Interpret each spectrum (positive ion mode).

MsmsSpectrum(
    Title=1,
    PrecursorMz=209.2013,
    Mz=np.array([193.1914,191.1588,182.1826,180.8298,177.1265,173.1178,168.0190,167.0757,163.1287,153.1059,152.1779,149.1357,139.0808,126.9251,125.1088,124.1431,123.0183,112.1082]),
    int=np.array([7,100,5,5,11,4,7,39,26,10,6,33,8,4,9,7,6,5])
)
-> Composition C13H25N2+; not identified further. A better scan would help confirm this. Much of the strong signal is not assigned to this ion. Eluted at 4930 s.

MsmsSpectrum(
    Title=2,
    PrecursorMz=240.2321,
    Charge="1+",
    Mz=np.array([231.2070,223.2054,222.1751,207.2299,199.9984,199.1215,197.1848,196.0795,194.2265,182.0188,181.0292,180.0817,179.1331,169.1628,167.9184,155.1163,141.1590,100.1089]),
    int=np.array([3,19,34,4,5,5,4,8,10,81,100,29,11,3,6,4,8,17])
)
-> Best ion formula, uncertain: C15H30NO+. Much of the strong signal is not assigned to this ion. Eluted at 4921 s.

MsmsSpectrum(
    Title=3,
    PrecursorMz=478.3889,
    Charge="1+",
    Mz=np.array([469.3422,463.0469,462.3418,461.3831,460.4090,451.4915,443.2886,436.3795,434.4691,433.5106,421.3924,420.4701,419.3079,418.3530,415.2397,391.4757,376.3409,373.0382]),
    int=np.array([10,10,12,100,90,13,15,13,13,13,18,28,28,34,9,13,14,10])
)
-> Best ion formula, uncertain: C29H52NO4+. Eluted at 4926 s.

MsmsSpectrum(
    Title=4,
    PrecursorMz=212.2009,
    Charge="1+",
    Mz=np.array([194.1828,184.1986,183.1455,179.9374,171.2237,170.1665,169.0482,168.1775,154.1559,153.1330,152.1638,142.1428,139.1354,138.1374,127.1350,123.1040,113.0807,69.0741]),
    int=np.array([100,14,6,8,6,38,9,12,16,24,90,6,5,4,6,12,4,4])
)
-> Best ion formula, uncertain: C13H26NO+. Much of the strong signal is not assigned to this ion. Eluted at 4882 s.

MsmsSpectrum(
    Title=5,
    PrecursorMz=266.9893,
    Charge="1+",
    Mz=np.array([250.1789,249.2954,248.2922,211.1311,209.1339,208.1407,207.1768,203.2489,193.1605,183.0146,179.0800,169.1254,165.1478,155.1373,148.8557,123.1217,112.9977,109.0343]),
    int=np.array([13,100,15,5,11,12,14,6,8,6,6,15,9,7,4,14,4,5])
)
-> Reads as inorganic or metal-containing ion. A better scan would help confirm this. Eluted at 4942 s.

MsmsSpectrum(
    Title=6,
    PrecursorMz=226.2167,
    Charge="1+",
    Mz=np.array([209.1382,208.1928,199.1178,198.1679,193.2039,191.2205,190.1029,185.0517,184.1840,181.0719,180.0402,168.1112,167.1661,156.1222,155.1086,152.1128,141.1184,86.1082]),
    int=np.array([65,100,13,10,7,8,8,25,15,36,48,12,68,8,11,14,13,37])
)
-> Composition C14H28NO+; not identified further. A better scan would help confirm this. Much of the strong signal is not assigned to this ion. Eluted at 4902 s.

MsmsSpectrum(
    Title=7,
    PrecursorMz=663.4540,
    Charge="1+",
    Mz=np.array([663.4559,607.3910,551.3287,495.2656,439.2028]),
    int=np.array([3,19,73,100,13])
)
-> Likely Tris(2,4-di-tert-butylphenyl)phosphate, CC(C)(C)c1ccc(OP(=O)(Oc2ccc(C(C)(C)C)cc2C(C)(C)C)Oc2ccc(C(C)(C)C)cc2C(C)(C)C)c(C(C)(C)C)c1 (C42H63O4P, [M+H]+). Likely class: Organic phosphoric acids and derivatives. Eluted at 4914 s.
Structure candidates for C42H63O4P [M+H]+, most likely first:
  Tris(2,4-di-tert-butylphenyl)phosphate, CC(C)(C)c1ccc(OP(=O)(Oc2ccc(C(C)(C)C)cc2C(C)(C)C)Oc2ccc(C(C)(C)C)cc2C(C)(C)C)c(C(C)(C)C)c1, p=80%
  tris(3,5-ditert-butylphenyl) phosphate, CC(C)(C)c1cc(OP(=O)(Oc2cc(C(C)(C)C)cc(C(C)(C)C)c2)Oc2cc(C(C)(C)C)cc(C(C)(C)C)c2)cc(C(C)(C)C)c1, p=4%
  something else, p=16%
Assigned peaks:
  m/z 439.2028 C26H32O4P+
  m/z 495.2656 C30H40O4P+
  m/z 551.3287 C34H48O4P+
  m/z 607.3910 C38H56O4P+ (C4H8 lost)
  m/z 663.4559 C42H64O4P+ precursor

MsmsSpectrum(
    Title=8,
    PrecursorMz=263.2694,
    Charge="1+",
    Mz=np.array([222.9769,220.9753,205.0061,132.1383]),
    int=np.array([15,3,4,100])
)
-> Best ion formula, uncertain: C14H35N2O2+. Eluted at 4905 s.
Assigned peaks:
  m/z 132.1383 C7H18NO+

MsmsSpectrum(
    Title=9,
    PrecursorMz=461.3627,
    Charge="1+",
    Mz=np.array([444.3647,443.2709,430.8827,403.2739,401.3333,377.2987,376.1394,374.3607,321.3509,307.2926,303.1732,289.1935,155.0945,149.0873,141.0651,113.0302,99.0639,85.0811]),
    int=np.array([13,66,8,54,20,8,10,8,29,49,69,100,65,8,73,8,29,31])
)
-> Best ion formula, uncertain: C29H49O4+. A better scan would help confirm this. Much of the strong signal is not assigned to this ion. Eluted at 4919 s.

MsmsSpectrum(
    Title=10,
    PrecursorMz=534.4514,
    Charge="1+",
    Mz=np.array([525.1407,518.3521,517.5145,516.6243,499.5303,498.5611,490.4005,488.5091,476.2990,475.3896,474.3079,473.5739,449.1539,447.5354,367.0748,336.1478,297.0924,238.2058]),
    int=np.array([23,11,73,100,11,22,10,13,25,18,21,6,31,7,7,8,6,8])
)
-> Best ion formula, uncertain: C33H60NO4+. A better scan would help confirm this. Eluted at 4939 s.

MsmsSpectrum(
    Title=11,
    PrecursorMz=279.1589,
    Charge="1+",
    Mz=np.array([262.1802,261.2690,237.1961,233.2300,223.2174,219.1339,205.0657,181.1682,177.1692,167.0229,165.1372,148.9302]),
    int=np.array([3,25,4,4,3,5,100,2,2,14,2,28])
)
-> Composition C16H23O4+; not identified further. A better scan would help confirm this. Much of the strong signal is not assigned to this ion. Eluted at 4881 s.

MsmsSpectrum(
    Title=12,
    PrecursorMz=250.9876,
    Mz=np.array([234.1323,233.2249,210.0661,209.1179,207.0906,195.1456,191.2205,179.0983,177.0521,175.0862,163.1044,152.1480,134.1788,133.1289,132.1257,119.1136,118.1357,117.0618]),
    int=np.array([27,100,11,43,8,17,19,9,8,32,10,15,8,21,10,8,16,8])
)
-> Reads as inorganic or metal-containing ion. A better scan would help confirm this. Eluted at 4917 s.

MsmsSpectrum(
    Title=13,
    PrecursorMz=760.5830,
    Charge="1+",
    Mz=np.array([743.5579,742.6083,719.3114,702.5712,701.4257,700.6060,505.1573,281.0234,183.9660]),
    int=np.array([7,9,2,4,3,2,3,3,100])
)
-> Best ion formula, uncertain: C42H83NO8P+. A better scan would help confirm this. Eluted at 4904 s.

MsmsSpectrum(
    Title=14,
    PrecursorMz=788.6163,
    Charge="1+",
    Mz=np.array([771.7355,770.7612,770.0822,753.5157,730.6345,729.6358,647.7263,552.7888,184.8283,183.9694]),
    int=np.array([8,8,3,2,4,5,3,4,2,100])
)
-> Best ion formula, uncertain: C44H87NO8P+. A better scan would help confirm this. Much of the strong signal is not assigned to this ion. Eluted at 4894 s.

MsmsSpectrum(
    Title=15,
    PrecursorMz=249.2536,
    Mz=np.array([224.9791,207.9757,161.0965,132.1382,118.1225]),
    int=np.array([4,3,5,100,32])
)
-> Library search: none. Formula: undetermined. Low-mass fragments fit 132.1382 C7H18NO+, 118.1225 C6H16NO+. Eluted at 4935 s.

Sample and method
Sample origin: Homo sapiens
Mass spectrometer: LTQ Orbitrap Velos
Method: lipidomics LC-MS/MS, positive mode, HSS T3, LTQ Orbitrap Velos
Treatment: icMERS-CoV infection
Material: primary lung fibroblasts
Time: 0 h
Project: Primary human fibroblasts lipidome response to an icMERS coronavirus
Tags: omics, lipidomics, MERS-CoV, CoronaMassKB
